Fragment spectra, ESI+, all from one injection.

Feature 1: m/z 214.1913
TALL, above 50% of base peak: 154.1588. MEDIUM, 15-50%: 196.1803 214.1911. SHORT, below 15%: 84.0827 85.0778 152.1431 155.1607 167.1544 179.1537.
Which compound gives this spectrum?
C11H24N3O+; most likely C11H23N3O as [M+H]+. No structure assigned. (p = 0.84). RT 218 s.
Fragment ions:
  152.1431 C10H18N+ (CH6N2O lost)
  154.1588 C10H20N+ (CH4N2O lost)
  167.1544 C10H19N2+ (CH5NO lost)
  179.1537 C11H19N2+ (H2O + NH3 lost)
  196.1803 C11H22N3+ (H2O lost)
  214.1911 C11H24N3O+ precursor

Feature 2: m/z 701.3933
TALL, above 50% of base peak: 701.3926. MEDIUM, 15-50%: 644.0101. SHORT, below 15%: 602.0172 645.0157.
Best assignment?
Tentative composition C30H62NaO16+. This ion alone may not settle the call. RT 221 s.

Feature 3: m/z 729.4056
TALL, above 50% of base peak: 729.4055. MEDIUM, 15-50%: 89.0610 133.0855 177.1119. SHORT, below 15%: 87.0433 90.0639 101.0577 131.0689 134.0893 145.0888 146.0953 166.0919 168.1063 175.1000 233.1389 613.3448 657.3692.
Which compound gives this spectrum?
By mass alone: 133.0855 C6H13O3+, 87.0433 C4H7O2+. Possible markers: 133.0855 (polyethylene glycol unit). RT 255 s.

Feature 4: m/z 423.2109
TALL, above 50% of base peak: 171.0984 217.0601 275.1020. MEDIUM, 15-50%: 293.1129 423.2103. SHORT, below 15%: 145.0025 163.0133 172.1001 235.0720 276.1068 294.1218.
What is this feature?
C17H37NaO8P+; most likely C17H37O8P as [M+Na]+. No structure assigned. (p = 0.72). RT 272 s.
Fragment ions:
  145.0025 C3H7NaO3P+
  163.0133 C3H9NaO4P+
  171.0984 C7H16NaO3+
  217.0601 C7H15NaO4P+
  275.1020 C10H21NaO5P+
  293.1129 C10H23NaO6P+
  423.2103 C17H37NaO8P+ precursor

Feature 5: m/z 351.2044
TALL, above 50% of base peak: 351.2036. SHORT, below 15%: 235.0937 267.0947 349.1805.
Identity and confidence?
Ion formula C20H28N2NaO2+; adduct and structure open. This ion alone may not settle the call. RT 296 s.

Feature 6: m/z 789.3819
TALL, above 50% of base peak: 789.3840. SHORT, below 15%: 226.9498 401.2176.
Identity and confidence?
C44H54N4NaO8+; most likely C44H54N4O8 as [M+Na]+. No structure assigned. This ion alone may not settle the call. (p = 0.76). RT 338 s.

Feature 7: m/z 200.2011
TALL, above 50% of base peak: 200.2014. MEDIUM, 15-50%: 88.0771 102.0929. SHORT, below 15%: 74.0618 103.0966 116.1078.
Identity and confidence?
Ion formula C12H26NO+; adduct and structure open. RT 374 s.

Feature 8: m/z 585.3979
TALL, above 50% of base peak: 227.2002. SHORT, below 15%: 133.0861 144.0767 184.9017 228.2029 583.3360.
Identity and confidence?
By mass alone: 144.0767 C5H10N3O2+, 133.0861 C6H13O3+. RT 410 s.

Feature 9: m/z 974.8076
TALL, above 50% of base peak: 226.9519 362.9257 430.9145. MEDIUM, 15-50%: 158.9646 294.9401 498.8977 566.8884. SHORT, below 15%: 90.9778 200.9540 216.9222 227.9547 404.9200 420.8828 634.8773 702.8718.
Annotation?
Likely salt cluster ion: C14H10O24F6Na13+. (p = 0.88). RT 665 s.

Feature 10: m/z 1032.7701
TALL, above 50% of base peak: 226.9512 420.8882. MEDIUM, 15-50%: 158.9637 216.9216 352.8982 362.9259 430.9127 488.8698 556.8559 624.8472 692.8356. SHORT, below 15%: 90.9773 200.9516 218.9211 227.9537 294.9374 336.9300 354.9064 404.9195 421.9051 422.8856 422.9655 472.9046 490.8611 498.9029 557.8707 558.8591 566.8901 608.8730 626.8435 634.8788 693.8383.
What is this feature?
Likely salt cluster ion: C14O14ClF21Na9+. (p = 0.58). RT 683 s.

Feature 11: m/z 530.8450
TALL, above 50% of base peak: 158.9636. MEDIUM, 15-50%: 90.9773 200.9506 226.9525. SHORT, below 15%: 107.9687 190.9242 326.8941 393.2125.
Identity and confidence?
Likely salt cluster ion: C5H9O12Cl2Na7K+. (p = 0.85). RT 725 s.

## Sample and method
Source given for the study: Marine Sediment
Acquired on: impact
Study design: Marine reef sediment samples were extracted with methanol and profiled by untargeted LC-MS/MS for a molecular networking survey. No experimental treatment groups are defined; samples are environmental sediments with solvent blanks and standard mixes.
Material: marine reef sediment
Method: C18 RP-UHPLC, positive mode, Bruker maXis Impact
Extract: 50% methanol
Project: SEED Sediment Samples Dec 2018
